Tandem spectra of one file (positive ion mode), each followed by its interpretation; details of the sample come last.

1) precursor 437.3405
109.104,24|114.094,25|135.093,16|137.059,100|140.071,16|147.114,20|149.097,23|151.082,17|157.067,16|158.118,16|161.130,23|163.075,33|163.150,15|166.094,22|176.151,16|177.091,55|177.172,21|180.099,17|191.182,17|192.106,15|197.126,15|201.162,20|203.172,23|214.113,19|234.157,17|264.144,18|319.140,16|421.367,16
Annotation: Peaks explained: 177.091 C11H13O2+, 163.075 C10H11O2+, 149.097 C10H13O+, 137.059 C8H9O2+. Best ion formula, uncertain: C30H45O2+. Much of the strong signal is not assigned to this ion. RT 9.7 min.

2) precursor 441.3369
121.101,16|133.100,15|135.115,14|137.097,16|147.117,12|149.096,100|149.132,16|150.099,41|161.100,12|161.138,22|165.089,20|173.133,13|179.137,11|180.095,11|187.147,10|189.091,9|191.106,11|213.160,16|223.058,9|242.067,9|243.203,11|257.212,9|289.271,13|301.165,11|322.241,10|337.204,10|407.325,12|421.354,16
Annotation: Fragments: 149.132 C11H17+, 149.096 C10H13O+, 137.097 C9H13O+, 121.101 C9H13+. Best ion formula, uncertain: C29H45O3+. RT 9.7 min.

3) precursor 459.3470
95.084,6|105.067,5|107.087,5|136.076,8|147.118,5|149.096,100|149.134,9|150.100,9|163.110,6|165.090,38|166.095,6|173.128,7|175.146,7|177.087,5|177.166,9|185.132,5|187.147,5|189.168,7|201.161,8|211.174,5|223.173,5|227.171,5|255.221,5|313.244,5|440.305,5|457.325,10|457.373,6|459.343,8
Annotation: Fragment formulas: 187.147 C14H19+, 185.132 C14H17+, 175.146 C13H19+, 165.090 C10H13O2+, 149.096 C10H13O+, 95.084 C7H11+. Best ion formula, uncertain: C29H47O4+. RT 9.8 min.

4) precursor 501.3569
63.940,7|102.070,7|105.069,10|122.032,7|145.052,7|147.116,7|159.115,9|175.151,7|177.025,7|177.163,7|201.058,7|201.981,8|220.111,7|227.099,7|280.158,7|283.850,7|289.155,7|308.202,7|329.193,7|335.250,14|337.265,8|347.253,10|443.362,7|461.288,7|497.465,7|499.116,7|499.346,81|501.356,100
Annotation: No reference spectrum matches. No formula scored well. Low-mass fragments fit 105.069 C8H9+. RT 9.8 min.

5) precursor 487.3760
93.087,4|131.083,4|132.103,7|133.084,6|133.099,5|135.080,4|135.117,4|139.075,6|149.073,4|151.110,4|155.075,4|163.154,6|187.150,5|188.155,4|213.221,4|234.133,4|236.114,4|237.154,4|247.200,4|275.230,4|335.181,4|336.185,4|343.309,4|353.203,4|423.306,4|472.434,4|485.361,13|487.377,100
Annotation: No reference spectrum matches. No formula scored well. Low-mass fragments fit 163.154 C6H19N4O+, 135.117 C10H15+. RT 10.2 min.

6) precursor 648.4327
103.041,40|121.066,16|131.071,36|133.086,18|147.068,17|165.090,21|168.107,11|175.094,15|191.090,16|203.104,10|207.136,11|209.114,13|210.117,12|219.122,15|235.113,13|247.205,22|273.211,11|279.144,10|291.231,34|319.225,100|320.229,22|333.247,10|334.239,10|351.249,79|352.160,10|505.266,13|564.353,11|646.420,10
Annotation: Best ion formula, uncertain: C33H62NO11+. This scan alone may not settle the call. RT 10.2 min.

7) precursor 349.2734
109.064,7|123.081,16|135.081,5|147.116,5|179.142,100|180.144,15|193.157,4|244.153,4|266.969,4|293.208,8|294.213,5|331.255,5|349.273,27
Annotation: Ion formula C22H37O3+; adduct and structure open. This scan alone may not settle the call. RT 10.5 min.
Chance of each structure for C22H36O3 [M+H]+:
  0.04 CCCC=Cc1oc(CCCCCCCCCCC(=O)O)c(C)c1C
  0.03 12,15-Epoxy-13,14-dimethyleicosa-10,12,14-trienoic acid, CCCCCc1oc(C=CCCCCCCCCC(=O)O)c(C)c1C
  0.93 none of these

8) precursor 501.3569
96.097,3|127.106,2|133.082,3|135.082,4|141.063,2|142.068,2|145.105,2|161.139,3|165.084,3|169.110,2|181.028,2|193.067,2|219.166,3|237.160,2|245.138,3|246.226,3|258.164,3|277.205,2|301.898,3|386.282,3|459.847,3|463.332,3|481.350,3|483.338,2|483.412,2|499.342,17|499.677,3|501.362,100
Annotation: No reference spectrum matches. No formula scored well. Losses from the precursor: HF to 481.350. Low-mass fragments fit 161.139 C6H17N4O+. RT 10.6 min.

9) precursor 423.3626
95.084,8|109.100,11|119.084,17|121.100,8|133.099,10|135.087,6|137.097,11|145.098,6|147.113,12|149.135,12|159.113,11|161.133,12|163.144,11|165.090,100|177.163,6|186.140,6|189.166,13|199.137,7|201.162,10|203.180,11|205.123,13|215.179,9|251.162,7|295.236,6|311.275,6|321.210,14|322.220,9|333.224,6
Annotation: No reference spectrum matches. No formula scored well. Low-mass fragments fit 161.133 C12H17+. RT 10.6 min.

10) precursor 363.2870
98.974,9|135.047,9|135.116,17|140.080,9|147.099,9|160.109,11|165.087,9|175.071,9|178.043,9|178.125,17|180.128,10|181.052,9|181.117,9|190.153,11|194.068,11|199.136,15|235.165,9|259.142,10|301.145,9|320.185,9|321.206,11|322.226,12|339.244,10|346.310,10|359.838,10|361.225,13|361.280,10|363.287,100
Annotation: Ion formula C21H40NaO3+; adduct and structure open. Another ion of the same compound would help confirm this. RT 10.6 min.

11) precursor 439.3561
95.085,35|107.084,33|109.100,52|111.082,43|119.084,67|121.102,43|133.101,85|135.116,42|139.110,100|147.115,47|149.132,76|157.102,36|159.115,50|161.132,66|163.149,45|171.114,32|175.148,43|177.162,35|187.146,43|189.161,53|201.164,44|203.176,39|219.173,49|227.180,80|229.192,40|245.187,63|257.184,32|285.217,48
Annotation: Peaks explained: 149.132 C11H17+, 133.101 C10H13+, 119.084 C9H11+. Ion formula C30H47O2+; adduct and structure open. RT 10.9 min.

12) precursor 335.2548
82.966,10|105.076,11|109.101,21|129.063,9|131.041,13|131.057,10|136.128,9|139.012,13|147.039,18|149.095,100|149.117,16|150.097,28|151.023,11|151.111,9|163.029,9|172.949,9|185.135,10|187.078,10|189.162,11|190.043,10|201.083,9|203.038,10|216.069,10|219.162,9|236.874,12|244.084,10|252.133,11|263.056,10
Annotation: Best ion formula, uncertain: C19H36NaO3+. Another ion of the same compound would help confirm this. Much of the strong signal is not assigned to this ion. RT 11.0 min.

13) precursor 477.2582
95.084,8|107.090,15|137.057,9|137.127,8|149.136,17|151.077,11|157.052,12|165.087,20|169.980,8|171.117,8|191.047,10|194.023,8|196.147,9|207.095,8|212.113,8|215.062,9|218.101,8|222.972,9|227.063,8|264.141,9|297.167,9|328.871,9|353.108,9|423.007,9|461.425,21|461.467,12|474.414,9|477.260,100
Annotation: Best ion formula, uncertain: C28H38NaO5+. Another ion of the same compound would help confirm this. RT 11.7 min.

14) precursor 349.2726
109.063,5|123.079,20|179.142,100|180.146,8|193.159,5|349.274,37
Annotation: Best ion formula, uncertain: C22H37O3+. This scan alone may not settle the call. RT 12.0 min.
Chance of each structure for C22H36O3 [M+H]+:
  0.18 CCCC=Cc1oc(CCCCCCCCCCC(=O)O)c(C)c1C
  0.05 12,15-Epoxy-13,14-dimethyleicosa-10,12,14-trienoic acid, CCCCCc1oc(C=CCCCCCCCCC(=O)O)c(C)c1C
  0.04 13-(5-pentylfuran-2-yl)tridec-8-enoic acid, CCCCCc1ccc(CCCCC=CCCCCCCC(=O)O)o1
  0.73 none of these

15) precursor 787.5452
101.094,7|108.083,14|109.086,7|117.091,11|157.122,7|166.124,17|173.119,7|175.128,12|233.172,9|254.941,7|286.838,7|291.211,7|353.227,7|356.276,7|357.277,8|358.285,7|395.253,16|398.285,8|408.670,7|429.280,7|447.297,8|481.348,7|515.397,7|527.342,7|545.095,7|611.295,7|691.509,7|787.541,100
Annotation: Best ion formula, uncertain: C48H76NaO7+. Another ion of the same compound would help confirm this. RT 12.8 min.

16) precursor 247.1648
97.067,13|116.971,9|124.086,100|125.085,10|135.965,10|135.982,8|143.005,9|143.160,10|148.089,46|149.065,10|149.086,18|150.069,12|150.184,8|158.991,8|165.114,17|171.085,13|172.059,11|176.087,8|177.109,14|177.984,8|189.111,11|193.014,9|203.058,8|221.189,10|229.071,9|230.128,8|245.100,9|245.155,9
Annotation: Best ion formula, uncertain: C11H23N2O4+. RT 13.6 min.

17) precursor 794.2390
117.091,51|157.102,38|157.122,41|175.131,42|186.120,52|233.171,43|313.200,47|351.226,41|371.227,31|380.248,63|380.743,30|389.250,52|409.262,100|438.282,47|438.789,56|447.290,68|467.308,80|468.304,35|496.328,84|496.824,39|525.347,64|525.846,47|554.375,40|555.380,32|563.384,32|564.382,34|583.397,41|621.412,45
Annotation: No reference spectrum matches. No formula scored well. Low-mass fragments fit 157.102 C12H13+, 117.091 C6H13O2+. RT 13.7 min.

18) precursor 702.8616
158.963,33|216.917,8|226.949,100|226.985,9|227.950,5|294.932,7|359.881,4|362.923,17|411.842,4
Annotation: Probably not a sample metabolite as such: salt cluster ion, C10O10F15Na6+. RT 16.2 min.

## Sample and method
Listed for the study as a whole: Homo sapiens, Rattus norvegicus
MS platform: maXis
Preparation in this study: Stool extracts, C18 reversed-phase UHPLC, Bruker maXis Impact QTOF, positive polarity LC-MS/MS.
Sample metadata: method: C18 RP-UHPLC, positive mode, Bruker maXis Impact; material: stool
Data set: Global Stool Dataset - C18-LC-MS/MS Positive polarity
Tags: Stool
Repository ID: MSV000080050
